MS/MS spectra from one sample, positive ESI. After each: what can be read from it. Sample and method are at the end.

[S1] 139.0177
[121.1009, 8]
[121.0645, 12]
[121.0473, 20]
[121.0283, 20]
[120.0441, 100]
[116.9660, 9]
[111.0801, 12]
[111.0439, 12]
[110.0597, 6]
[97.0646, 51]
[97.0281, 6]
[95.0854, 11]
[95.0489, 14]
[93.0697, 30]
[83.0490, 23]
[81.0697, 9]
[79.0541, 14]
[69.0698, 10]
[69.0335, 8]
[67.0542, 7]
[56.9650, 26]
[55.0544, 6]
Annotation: Probably not a sample metabolite as such: calcium adduct ion, CaC4H7N2O+. A better scan would help confirm this. tR 5.0 min.

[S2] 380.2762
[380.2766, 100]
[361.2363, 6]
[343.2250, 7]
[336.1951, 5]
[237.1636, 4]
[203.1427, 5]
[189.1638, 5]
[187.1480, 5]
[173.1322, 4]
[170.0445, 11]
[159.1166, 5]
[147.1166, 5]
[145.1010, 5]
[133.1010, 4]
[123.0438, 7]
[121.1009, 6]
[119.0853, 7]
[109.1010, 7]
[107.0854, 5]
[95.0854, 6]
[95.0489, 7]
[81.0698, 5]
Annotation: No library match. No formula scored well. Low-mass fragments fit 173.1322 C13H17+, 170.0445 C7H8NO4+, 159.1166 C12H15+, 147.1166 C11H15+, 145.1010 C11H13+, 133.1010 C10H13+, 123.0438 C7H7O2+, 119.0853 C9H11+, 109.1010 C8H13+, 107.0854 C8H11+, 95.0854 C7H11+, 95.0489 C6H7O+, 81.0698 C6H9+. tR 5.1 min.

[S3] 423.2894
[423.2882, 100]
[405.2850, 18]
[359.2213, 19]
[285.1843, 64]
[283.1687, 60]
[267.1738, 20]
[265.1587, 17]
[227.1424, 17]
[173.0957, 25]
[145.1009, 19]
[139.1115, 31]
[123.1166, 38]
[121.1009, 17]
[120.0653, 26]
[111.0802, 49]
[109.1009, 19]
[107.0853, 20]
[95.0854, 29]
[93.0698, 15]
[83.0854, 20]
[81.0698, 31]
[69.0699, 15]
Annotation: Best ion formula, uncertain: C28H39O3+. Another ion of the same compound would help confirm this. tR 5.1 min.
Annotated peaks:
m/z 423.2882 C28H39O3+ (precursor)
m/z 285.1843 C19H25O2+
m/z 283.1687 C19H23O2+
m/z 267.1738 C19H23O+
m/z 265.1587 C19H21O+
m/z 227.1424 C16H19O+
m/z 173.0957 C12H13O+
m/z 145.1009 C11H13+
m/z 139.1115 C9H15O+
m/z 123.1166 C9H15+
m/z 111.0802 C7H11O+
m/z 109.1009 C8H13+
m/z 107.0853 C8H11+
m/z 95.0854 C7H11+
m/z 93.0698 C7H9+
m/z 83.0854 C6H11+
m/z 81.0698 C6H9+
m/z 69.0699 C5H9+

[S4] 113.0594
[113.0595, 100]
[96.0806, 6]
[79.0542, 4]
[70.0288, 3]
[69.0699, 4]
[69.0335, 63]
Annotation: [M+H-H2O]+ of C6H10O3; best candidate, uncertain: (Hydroxyethyl)methacrylate, C=C(C)C(=O)OCCO. tR 5.1 min.
Possible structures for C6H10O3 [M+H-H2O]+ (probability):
0.67 (Hydroxyethyl)methacrylate, C=C(C)C(=O)OCCO
0.33 not listed
Annotated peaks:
m/z 113.0595 C6H9O2+ (precursor)
m/z 69.0699 C5H9+ (CO2 lost)
m/z 69.0335 C4H5O+ (C2H4O lost)

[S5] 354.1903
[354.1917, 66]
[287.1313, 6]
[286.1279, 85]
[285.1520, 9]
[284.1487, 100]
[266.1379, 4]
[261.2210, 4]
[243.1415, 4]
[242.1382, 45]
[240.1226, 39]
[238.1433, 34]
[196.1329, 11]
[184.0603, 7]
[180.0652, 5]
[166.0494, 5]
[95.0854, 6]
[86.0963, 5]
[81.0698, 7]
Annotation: C18H28NO6+; most likely C18H27NO6 as [M+H]+. No structure assigned. tR 5.1 min.
Annotated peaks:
m/z 354.1917 C18H28NO6+ (precursor)
m/z 286.1279 C13H20NO6+ (C5H8 lost)
m/z 284.1487 C14H22NO5+ (C4H6O lost)
m/z 266.1379 C14H20NO4+ (C4H8O2 lost)
m/z 242.1382 C12H20NO4+
m/z 240.1226 C12H18NO4+
m/z 238.1433 C13H20NO3+
m/z 196.1329 C11H18NO2+
m/z 184.0603 C8H10NO4+
m/z 180.0652 C9H10NO3+
m/z 166.0494 C8H8NO3+
m/z 95.0854 C7H11+
m/z 86.0963 C5H12N+
m/z 81.0698 C6H9+

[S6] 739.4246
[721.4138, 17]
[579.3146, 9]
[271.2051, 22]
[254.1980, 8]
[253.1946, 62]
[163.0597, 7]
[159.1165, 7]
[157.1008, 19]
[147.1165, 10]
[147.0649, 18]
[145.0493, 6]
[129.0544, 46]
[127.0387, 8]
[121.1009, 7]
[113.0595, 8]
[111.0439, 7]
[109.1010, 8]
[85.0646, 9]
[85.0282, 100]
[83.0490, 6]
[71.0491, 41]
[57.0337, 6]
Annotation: Tentatively CC1OC(OC2C(OC3CCC4(C)C(=CCC5C4CCC4(C)C5CC5OC6(CCC(CO)CO6)C(C)C54)C3)OC(CO)C(O)C2O)C(O)C(O)C1O or a related isomer (C39H62O13, [M+H]+). tR 5.1 min.
Annotated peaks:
m/z 721.4138 C39H61O12+ (H2O lost)
m/z 579.3146 C31H47O10+
m/z 271.2051 C19H27O+
m/z 253.1946 C19H25+
m/z 163.0597 C6H11O5+
m/z 159.1165 C12H15+
m/z 157.1008 C12H13+
m/z 147.1165 C11H15+
m/z 147.0649 C6H11O4+
m/z 145.0493 C6H9O4+
m/z 129.0544 C6H9O3+
m/z 127.0387 C6H7O3+
m/z 113.0595 C6H9O2+
m/z 111.0439 C6H7O2+
m/z 109.1010 C8H13+
m/z 85.0646 C5H9O+
m/z 85.0282 C4H5O2+
m/z 83.0490 C5H7O+
m/z 71.0491 C4H7O+
m/z 57.0337 C3H5O+

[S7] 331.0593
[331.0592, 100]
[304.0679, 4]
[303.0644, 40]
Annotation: Best ion formula, uncertain: C20H11O5+. tR 5.1 min.
Possible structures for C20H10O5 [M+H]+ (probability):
0.25 O=C1C(O)=c2c(c3ccc(=O)c4c(O)ccc2c4-3)-c2cccc(O)c21
0.75 not listed
Annotated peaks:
m/z 331.0592 C20H11O5+ (precursor)
m/z 303.0644 C19H11O4+ (CO lost)

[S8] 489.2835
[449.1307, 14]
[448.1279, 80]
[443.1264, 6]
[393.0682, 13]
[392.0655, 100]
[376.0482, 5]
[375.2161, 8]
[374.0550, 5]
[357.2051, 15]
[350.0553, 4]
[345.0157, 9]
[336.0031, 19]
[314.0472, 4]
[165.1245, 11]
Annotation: The ion is C28H41O7+. A better scan would help confirm this. Some main peaks are unassigned, so the spectrum may be mixed. tR 5.1 min.

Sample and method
Source: Alternaria
MS platform: Q Exactive
Sample: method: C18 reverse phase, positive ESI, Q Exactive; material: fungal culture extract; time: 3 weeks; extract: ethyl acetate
Project: Chemical and Genetic Fungal Diversity
